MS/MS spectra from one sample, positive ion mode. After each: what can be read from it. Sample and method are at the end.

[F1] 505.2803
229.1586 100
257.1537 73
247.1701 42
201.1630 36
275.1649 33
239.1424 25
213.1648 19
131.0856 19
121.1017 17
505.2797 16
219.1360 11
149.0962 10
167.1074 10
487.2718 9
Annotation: Ion formula probably C28H41O8+. Another ion of the same compound would help confirm this. It comes off at 2.6 min.
Assigned peaks: 121.1017: C9H13+; 131.0856: C10H11+; 149.0962: C10H13O+; 167.1074: C10H15O2+; 201.1630: C15H21+; 213.1648: C16H21+; 219.1360: C14H19O2+; 229.1586: C16H21O+; 239.1424: C17H19O+; 247.1701: C16H23O2+; 257.1537: C17H21O2+; 275.1649: C17H23O3+; 487.2718: C28H39O7+ (H2O lost); 505.2797: C28H41O8+ (precursor)

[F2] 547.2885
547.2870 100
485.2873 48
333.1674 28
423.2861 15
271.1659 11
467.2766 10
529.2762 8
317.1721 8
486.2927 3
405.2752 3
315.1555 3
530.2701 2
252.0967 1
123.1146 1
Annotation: [M+Na]+ of C28H44O9; a weak lead is CC=C(C)CC(C=C(C)C(O)C(C)C=C(C)C(O)C(C)C=CC(O)CC=CC(O)C(O)C(=O)O)C(=O)O or something close to it. It comes off at 2.6 min.
Assigned peaks: 405.2752: C26H38NaO2+; 423.2861: C26H40NaO3+; 467.2766: C27H40NaO5+ (CH4O4 lost); 485.2873: C27H42NaO6+ (CH2O3 lost); 529.2762: C28H42NaO8+ (H2O lost); 547.2870: C28H44NaO9+ (precursor)
Possible structures for C28H44O9 [M+Na]+ (probability): CC=C(C)CC(C=C(C)C(O)C(C)C=C(C)C(O)C(C)C=CC(O)CC=CC(O)C(O)C(=O)O)C(=O)O: 0.35; not listed: 0.65

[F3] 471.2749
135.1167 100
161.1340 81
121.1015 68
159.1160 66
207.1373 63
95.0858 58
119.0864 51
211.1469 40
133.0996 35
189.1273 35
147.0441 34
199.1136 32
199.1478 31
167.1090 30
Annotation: Ion formula probably C28H39O6+. It comes off at 2.6 min.
Assigned peaks: 95.0858: C7H11+; 119.0864: C9H11+; 121.1015: C9H13+; 133.0996: C10H13+; 135.1167: C10H15+; 147.0441: C9H7O2+; 159.1160: C12H15+; 189.1273: C13H17O+; 199.1478: C15H19+; 207.1373: C13H19O2+; 211.1469: C16H19+

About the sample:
Organism or sample type: Penicillium phoeniceum
Acquired on: 6545 Q-TOF LC/MS
Sample metadata: medium: CY90; time: 11 days; genotype: wild type; extract: diluted in acetonitrile; strain: DTO 259-B9
Project: Phoenicin switch: Penicillium atrosanguineum on various growth media dataset 2
Tags: Penicillium, phoenicin
